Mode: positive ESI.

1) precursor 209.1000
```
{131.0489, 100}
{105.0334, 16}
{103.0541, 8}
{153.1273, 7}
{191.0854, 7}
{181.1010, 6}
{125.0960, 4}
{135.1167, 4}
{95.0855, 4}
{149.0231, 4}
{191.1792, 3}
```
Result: Fragments with one fitting formula: 103.0541 C8H7+. Tentative formulas, best first: C12H17OS+ (69% of fragment height). Elutes at 11.8 min.

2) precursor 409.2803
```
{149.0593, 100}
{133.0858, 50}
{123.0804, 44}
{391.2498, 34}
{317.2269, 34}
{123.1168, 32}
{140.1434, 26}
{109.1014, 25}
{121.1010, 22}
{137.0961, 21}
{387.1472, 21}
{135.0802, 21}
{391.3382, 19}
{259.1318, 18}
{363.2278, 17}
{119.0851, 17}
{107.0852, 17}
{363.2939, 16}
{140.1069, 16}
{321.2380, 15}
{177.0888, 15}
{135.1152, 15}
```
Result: Fragments with one fitting formula: 140.1434 C9H18N+, 140.1069 C8H14NO+, 137.0961 C9H13O+, 135.0802 C9H11O+, 133.0858 C6H13O3+, 123.1168 C9H15+, 123.0804 C8H11O+, 121.1010 C9H13+, 119.0851 C9H11+, 109.1014 C8H13+, 107.0852 C8H11+. Elutes at 11.8 min.

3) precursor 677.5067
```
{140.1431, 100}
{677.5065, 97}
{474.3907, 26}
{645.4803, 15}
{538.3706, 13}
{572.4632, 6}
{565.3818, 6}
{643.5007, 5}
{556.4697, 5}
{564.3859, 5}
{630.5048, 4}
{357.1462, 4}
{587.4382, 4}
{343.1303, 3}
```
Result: Mass differences fit CH4O to 645.4803. Fragments with one fitting formula: 140.1431 C9H18N+. Tentative formulas, best first: C37H70N2NaO7+ (100% of fragment height). Elutes at 11.9 min.

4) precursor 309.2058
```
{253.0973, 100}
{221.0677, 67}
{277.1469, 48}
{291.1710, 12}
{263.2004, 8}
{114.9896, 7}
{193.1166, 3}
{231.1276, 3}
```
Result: Composition C18H29O4+; not identified further. This scan alone may not settle the call. Some main peaks are unassigned, so the spectrum may be mixed. Elutes at 11.9 min.

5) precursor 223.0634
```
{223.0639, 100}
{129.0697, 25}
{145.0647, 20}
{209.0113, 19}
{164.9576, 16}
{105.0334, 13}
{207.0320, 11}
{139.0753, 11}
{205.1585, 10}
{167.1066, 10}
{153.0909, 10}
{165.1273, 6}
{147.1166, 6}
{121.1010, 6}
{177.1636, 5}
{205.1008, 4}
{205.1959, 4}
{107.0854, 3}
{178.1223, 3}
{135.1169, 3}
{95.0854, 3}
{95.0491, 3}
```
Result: Fragments with one fitting formula: 129.0697 C10H9+, 107.0854 C8H11+, 95.0854 C7H11+, 95.0491 C6H7O+. Elutes at 12.0 min.

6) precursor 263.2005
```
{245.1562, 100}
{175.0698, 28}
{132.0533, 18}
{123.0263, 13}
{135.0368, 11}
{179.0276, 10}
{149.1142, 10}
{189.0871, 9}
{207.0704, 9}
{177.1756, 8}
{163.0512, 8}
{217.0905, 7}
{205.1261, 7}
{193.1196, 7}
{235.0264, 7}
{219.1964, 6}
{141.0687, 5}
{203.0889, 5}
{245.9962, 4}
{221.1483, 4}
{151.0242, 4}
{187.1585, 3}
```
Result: Tentative composition C17H27O2+. This scan alone may not settle the call. Some main peaks are unassigned, so the spectrum may be mixed. Elutes at 12.0 min.

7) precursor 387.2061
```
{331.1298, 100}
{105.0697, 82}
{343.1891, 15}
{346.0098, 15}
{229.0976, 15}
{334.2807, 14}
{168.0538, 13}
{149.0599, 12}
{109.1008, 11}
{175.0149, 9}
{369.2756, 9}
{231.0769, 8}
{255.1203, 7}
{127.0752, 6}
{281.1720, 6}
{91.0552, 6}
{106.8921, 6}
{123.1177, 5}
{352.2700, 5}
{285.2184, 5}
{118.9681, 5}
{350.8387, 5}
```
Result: Fragments with one fitting formula: 127.0752 C7H11O2+, 109.1008 C8H13+, 105.0697 C8H9+. Elutes at 12.1 min.

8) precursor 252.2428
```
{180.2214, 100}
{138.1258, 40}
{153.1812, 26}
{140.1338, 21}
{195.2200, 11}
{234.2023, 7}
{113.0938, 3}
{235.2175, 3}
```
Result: Composition C15H30N3+; not identified further. This scan alone may not settle the call. Some main peaks are unassigned, so the spectrum may be mixed. Elutes at 12.2 min.

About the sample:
Species: Homo sapiens
Instrument: LTQ Orbitrap Velos
Run details: material: primary human airway epithelial cells; method: lipidomics, positive mode, LTQ Orbitrap Velos, HSS T3 column; treatment: icMERS-CoV infection; extract: MPLEx chloroform/methanol, organic phase; time: 0 h
Dataset: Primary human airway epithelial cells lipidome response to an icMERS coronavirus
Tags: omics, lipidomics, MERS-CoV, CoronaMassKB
